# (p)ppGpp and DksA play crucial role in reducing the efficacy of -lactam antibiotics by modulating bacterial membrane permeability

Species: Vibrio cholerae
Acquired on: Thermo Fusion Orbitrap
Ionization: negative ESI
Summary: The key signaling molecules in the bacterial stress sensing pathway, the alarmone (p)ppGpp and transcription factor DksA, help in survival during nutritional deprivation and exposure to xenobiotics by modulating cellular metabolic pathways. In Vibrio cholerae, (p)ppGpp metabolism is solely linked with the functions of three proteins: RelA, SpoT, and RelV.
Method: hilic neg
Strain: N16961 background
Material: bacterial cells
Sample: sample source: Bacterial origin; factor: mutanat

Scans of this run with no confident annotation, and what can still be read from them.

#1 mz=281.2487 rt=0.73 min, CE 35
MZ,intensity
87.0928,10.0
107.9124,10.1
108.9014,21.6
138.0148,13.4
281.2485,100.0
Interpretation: Ion formula probably C18H33O2-.

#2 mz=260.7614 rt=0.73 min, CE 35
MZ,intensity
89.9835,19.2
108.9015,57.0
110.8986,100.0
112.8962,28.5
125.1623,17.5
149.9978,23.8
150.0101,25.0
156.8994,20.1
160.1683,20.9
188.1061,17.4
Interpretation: Reads as inorganic or metal-containing ion.

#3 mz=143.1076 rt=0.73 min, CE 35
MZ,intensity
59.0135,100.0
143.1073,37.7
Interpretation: C8H15O2-; most likely C8H16O2 as [M-H]-. No structure assigned.
Possible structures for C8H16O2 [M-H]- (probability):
- Hexyl acetate, CCCCCCOC(C)=O 0.25
- other 0.75
Assigned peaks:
- 143.1073 C8H15O2- (precursor)
- 59.0135 C2H3O2- (loss of C6H12)

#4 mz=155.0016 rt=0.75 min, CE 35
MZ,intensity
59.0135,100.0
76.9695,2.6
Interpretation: Formula candidates: C3H7O5S- (score 0.47, explains 68%). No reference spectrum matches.

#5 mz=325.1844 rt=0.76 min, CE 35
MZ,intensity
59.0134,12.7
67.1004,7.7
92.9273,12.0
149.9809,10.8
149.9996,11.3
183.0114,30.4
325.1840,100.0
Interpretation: Ion formula probably C18H29O3S-.
Possible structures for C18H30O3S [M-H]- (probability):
- 4-dodecan-3-ylbenzenesulfonic acid, CCCCCCCCCC(CC)c1ccc(S(=O)(=O)O)cc1 0.07
- Dodecylbenzenesulfonic acid, CCCCCCCCCCCCc1ccc(S(=O)(=O)O)cc1 0.04
- other 0.89
Assigned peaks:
- 325.1840 C18H29O3S- (precursor)
- 183.0114 C8H7O3S-
- 59.0134 C2H3O2-

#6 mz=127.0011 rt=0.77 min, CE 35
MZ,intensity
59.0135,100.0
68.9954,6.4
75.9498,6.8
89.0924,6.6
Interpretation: Ion formula probably C3H2F3O2-. A better scan would help confirm this. Much of the strong signal is not assigned to this ion.

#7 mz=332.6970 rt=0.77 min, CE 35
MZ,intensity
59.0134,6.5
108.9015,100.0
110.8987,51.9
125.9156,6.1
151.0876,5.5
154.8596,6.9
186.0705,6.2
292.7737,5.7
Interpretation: Reads as inorganic or metal-containing ion. A better scan would help confirm this.

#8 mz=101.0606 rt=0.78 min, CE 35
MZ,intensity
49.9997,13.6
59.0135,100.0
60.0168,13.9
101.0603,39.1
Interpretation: Ion formula probably C5H9O2-.
Assigned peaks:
- 101.0603 C5H9O2- (precursor)
- 59.0135 C2H3O2- (loss of C3H6)

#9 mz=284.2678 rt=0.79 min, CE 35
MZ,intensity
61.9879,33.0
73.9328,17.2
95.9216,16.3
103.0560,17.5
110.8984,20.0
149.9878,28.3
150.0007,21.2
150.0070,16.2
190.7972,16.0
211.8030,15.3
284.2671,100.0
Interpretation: Ion formula probably C18H35O2-. The selected precursor is its M+1 isotope peak.

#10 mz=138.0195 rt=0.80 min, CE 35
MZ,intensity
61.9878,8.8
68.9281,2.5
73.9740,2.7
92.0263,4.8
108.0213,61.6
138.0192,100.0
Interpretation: Composition C6H4NO3-; not identified further.

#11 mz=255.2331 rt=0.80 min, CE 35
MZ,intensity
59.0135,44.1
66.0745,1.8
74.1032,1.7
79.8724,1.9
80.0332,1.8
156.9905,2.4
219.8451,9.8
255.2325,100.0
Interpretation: [M-H]- of C16H32O2; a weak lead is Palmitic acid, CCCCCCCCCCCCCCCC(=O)O or something close to it.
Possible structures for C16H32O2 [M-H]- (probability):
- Palmitic acid, CCCCCCCCCCCCCCCC(=O)O 0.27
- other 0.73
Assigned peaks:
- 255.2325 C16H31O2- (precursor)
- 59.0135 C2H3O2-

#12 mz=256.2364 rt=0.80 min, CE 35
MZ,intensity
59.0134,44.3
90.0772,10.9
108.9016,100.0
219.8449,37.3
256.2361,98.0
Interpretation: Composition C16H31O2-; not identified further. The selected precursor is its M+1 isotope peak. The spectrum may be mixed.

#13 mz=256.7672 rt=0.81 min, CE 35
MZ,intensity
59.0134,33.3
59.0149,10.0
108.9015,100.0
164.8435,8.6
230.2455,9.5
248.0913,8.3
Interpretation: Reads as inorganic or metal-containing ion. A better scan would help confirm this. The spectrum may be mixed.

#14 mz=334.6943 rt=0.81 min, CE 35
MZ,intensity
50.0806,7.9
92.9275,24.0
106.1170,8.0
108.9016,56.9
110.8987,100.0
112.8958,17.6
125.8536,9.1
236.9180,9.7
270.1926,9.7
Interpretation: Reads as inorganic or metal-containing ion.

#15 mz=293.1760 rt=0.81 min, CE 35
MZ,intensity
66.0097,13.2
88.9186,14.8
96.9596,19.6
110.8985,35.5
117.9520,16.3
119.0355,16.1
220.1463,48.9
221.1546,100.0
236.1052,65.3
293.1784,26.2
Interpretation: Composition C17H25O4-; not identified further. A better scan would help confirm this.
Assigned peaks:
- 293.1784 C17H25O4- (precursor)
- 236.1052 C13H16O4-•
- 221.1546 C14H21O2- (loss of C3H4O2)
- 220.1463 C14H20O2-•
- 119.0355 C4H7O4-

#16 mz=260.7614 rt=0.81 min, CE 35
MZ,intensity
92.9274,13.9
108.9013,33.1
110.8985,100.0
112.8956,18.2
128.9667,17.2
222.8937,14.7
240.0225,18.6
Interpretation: Reads as inorganic or metal-containing ion. A better scan would help confirm this.

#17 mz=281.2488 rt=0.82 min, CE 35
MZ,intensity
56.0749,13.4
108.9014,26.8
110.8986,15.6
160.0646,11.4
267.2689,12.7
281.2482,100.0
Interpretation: Ion formula probably C18H33O2-.

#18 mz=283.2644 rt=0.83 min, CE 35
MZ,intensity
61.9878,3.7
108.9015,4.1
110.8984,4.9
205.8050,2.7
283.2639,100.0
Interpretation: Ion formula probably C18H35O2-.

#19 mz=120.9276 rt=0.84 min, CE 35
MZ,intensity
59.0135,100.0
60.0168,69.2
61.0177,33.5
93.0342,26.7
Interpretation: No formula scored well. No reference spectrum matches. The spectrum may be mixed.

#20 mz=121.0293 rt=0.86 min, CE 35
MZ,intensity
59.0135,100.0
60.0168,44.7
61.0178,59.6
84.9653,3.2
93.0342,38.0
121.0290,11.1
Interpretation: Composition C7H5O2-; not identified further. May be an in-source fragment.

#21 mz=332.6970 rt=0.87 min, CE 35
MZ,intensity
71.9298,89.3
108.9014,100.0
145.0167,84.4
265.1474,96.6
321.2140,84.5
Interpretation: Reads as inorganic or metal-containing ion. A better scan would help confirm this.

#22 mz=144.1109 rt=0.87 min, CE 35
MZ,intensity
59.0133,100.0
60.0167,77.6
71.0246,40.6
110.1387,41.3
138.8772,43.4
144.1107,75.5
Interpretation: Composition C8H15O2-; not identified further. The selected precursor is its M+1 isotope peak.
